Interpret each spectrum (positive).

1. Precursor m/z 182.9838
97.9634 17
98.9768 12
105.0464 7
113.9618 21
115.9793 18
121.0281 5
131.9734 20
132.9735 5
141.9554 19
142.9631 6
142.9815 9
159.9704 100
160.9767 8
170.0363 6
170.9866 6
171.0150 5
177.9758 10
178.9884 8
Likely inorganic or metal-containing ion. It comes off at 1.0 min.

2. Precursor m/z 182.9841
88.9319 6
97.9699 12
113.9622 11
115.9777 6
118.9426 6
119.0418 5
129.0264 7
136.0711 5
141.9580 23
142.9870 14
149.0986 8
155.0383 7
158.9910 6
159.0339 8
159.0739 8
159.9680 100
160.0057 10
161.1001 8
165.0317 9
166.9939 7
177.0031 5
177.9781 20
Likely inorganic or metal-containing ion. A better scan would help confirm this. It comes off at 0.7 min.

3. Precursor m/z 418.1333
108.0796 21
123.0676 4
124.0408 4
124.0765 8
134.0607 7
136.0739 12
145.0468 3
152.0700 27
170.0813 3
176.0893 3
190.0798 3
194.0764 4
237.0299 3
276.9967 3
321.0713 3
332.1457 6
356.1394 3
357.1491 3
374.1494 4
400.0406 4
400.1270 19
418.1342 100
Ion formula probably C17H24NO11+. It comes off at 0.9 min.
Chance of each structure for C17H23NO11 [M+H]+: Cc1ncc(COC2OC(COC(=O)CC(=O)O)C(O)C(O)C2O)c(CO)c1O (38%) | something else (62%)
Peak assignments: 418.1342 C17H24NO11+ precursor | 332.1457 C15H24O8+• | 176.0893 C7H14NO4+ | 170.0813 C8H12NO3+ | 152.0700 C8H10NO2+ | 136.0739 C8H10NO+ | 123.0676 C7H9NO+• | 108.0796 C7H10N+

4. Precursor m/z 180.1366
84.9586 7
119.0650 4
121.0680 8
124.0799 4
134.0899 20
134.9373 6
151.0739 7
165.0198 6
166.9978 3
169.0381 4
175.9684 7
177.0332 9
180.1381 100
Ion formula probably C11H18NO+. A better scan would help confirm this. It comes off at 0.9 min.

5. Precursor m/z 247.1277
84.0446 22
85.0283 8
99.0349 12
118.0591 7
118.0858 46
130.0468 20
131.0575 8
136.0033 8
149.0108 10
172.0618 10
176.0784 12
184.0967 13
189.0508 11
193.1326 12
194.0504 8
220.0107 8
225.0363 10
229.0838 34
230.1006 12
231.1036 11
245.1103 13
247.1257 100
Ion formula probably C10H19N2O5+. It comes off at 0.8 min.

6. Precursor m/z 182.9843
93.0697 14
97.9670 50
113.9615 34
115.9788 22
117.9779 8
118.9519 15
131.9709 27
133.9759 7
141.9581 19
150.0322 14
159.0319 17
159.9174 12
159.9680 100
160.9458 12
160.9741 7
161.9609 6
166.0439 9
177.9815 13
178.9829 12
Likely inorganic or metal-containing ion. It comes off at 0.7 min.

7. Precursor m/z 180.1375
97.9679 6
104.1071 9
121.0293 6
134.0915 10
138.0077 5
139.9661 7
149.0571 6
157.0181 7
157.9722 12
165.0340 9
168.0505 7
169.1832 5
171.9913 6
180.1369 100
Ion formula probably C11H18NO+. A better scan would help confirm this. It comes off at 0.9 min.

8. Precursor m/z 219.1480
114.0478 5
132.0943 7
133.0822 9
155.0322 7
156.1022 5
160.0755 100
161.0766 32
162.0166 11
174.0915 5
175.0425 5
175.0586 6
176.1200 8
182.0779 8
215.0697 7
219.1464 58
Ion formula probably C13H19N2O+. It comes off at 1.0 min.
Chance of each structure: Cinobufotenine, C[N+](C)(C)CCc1c[nH]c2ccc(O)cc12 as [M]+ (21%) | N-despropyl ropinirole, CCCNCCc1cccc2c1CC(=O)N2 as [M+H]+ (9%) | something else (70%)
Peak assignments: 219.1464 C13H19N2O+ precursor | 174.0915 C11H12NO+ (loss of C2H7N) | 160.0755 C10H10NO+ (loss of C3H9N)

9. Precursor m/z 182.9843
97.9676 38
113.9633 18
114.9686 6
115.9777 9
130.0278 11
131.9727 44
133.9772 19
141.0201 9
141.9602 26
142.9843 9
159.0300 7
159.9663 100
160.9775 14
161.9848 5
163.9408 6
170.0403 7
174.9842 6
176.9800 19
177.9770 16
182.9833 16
Likely inorganic or metal-containing ion. It comes off at 0.8 min.

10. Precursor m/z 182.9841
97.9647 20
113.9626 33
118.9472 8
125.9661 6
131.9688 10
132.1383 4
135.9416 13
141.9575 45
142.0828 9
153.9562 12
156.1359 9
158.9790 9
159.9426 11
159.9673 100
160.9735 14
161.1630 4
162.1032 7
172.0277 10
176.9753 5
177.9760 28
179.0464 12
Likely inorganic or metal-containing ion. It comes off at 0.7 min.

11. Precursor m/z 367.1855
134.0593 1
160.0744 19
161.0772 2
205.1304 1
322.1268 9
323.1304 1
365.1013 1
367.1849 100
Tentatively CN(C)CCc1c[nH]c2ccc(OC3OC(CO)C(O)C(O)C3O)cc12 or a related isomer (C18H26N2O6, [M+H]+). It comes off at 0.7 min.
Chance of each structure for C18H26N2O6 [M+H]+: CN(C)CCc1c[nH]c2ccc(OC3OC(CO)C(O)C(O)C3O)cc12 (54%) | CN(C)CCc1c[nH]c2cc(OC3OC(CO)C(O)C(O)C3O)ccc12 (18%) | something else (28%)
Peak assignments: 367.1849 C18H27N2O6+ precursor | 322.1268 C16H20NO6+ (loss of C2H7N) | 160.0744 C10H10NO+

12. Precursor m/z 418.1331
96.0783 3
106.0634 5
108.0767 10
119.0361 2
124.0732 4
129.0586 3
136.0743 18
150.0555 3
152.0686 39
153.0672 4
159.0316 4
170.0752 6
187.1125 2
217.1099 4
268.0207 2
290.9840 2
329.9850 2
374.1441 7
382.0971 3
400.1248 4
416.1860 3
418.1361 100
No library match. Formula: undetermined. Precursor loses CO2 to 374.1441. It comes off at 0.9 min.

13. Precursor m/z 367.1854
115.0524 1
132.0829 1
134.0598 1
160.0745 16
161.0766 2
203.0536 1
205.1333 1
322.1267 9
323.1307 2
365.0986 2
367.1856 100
Tentatively CN(C)CCc1c[nH]c2ccc(OC3OC(CO)C(O)C(O)C3O)cc12 or a related isomer (C18H26N2O6, [M+H]+). It comes off at 0.7 min.
Chance of each structure for C18H26N2O6 [M+H]+: CN(C)CCc1c[nH]c2ccc(OC3OC(CO)C(O)C(O)C3O)cc12 (54%) | CN(C)CCc1c[nH]c2cc(OC3OC(CO)C(O)C(O)C3O)ccc12 (18%) | something else (28%)
Peak assignments: 367.1856 C18H27N2O6+ precursor | 322.1267 C16H20NO6+ (loss of C2H7N) | 205.1333 C12H17N2O+ | 203.0536 C8H11O6+ | 160.0745 C10H10NO+

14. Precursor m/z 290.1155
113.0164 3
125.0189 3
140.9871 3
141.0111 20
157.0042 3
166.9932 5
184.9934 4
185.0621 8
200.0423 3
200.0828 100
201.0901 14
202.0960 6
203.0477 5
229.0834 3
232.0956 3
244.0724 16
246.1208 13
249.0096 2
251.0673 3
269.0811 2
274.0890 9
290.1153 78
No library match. Ranked ion formulas (unconfirmed): C11H20N3O4S+ (score 0.14, explains 55%). Precursor loses C2H6O to 244.0724. It comes off at 0.7 min.

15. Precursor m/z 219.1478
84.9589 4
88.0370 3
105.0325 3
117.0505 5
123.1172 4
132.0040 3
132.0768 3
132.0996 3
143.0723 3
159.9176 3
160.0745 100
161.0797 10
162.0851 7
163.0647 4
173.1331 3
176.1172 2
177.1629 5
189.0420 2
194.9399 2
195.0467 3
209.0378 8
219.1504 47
C13H19N2O+; most likely C13H18N2O as [M+H]+. No structure assigned. A better scan would help confirm this. It comes off at 0.9 min.
Chance of each structure: Cinobufotenine, C[N+](C)(C)CCc1c[nH]c2ccc(O)cc12 as [M]+ (15%) | N-despropyl ropinirole, CCCNCCc1cccc2c1CC(=O)N2 as [M+H]+ (6%) | something else (79%)
Peak assignments: 160.0745 C10H10NO+ (loss of C3H9N)

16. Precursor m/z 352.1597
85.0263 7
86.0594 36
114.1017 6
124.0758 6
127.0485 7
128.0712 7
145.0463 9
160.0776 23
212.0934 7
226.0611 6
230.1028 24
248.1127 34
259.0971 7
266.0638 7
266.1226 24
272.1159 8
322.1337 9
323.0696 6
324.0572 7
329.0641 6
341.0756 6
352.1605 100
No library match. Formula: undetermined. Small ions: 124.0758 C7H10NO+, 86.0594 C4H8NO+. It comes off at 0.7 min.

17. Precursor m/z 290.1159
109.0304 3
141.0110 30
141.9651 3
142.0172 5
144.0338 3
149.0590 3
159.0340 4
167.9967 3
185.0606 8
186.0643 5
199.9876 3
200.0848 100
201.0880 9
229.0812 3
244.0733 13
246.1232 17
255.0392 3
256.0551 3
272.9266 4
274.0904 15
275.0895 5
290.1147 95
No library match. Ranked ion formulas (unconfirmed): C11H20N3O4S+ (score 0.09, explains 61%). Precursor loses C2H6O to 244.0733. It comes off at 0.7 min.

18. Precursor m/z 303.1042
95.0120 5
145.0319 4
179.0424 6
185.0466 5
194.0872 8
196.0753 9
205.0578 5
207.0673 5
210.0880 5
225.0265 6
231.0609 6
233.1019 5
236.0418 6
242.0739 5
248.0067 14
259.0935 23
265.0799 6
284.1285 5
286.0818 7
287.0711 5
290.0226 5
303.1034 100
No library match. Formula: undetermined. Small ions: 95.0120 C5H3O2+. It comes off at 1.0 min.

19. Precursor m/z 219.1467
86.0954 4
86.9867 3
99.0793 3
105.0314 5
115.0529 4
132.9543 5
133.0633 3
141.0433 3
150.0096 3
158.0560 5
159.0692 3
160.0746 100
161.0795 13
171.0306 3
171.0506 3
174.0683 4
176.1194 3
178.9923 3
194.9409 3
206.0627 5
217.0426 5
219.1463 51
Ion formula C13H19N2O+; adduct and structure open. A better scan would help confirm this. It comes off at 0.9 min.
Chance of each structure for C13H19N2O [M]+: Cinobufotenine, C[N+](C)(C)CCc1c[nH]c2ccc(O)cc12 (30%) | 2-(4-hydroxy-1H-indol-3-yl)ethyl-trimethylazanium, C[N+](C)(C)CCc1c[nH]c2cccc(O)c12 (3%) | something else (67%)
Peak assignments: 219.1463 C13H19N2O+ precursor | 160.0746 C10H10NO+ (loss of C3H9N) | 115.0529 C9H7+ | 86.0954 C5H12N+

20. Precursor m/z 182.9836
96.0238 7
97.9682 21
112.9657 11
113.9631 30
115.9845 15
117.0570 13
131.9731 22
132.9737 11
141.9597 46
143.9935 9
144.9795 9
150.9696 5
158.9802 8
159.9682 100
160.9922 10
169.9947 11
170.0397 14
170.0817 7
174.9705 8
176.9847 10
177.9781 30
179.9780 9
Likely inorganic or metal-containing ion. It comes off at 1.0 min.

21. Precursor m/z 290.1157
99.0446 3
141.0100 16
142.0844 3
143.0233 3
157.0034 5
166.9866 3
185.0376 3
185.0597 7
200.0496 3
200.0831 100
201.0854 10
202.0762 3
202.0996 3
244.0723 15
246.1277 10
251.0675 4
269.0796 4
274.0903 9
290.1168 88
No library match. Ranked ion formulas (unconfirmed): C19H16NO2+ (score 0.77, explains 57%); C11H20N3O4S+ (score 0.16, explains 71%). Top candidate: [M+H]+ of C19H15NO2. Under C19H16NO2+: fragments: 246.1277 C18H16N+, 244.0723 C17H10NO+, 185.0597 C12H9O2+. Precursor loses C2H6O to 244.0723. It comes off at 0.7 min.

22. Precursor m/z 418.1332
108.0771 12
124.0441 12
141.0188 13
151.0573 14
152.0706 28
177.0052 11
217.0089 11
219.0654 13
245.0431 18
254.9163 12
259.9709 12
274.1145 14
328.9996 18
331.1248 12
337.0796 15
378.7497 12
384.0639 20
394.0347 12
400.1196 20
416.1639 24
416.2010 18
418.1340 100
Ion formula probably C17H24NO11+. A better scan would help confirm this. It comes off at 1.0 min.

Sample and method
Organism: Citrus sinensis
Instrument: maXis 4G
Preparation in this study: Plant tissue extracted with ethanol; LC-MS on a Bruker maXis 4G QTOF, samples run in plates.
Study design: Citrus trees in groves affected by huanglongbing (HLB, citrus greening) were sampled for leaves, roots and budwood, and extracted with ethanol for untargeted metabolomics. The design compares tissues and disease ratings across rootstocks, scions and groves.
Hlb disease rating: 3
Strain: Parson Brown
Health: Sick
Material: Roots
Genotype: rootstock: Sour Orange
Project: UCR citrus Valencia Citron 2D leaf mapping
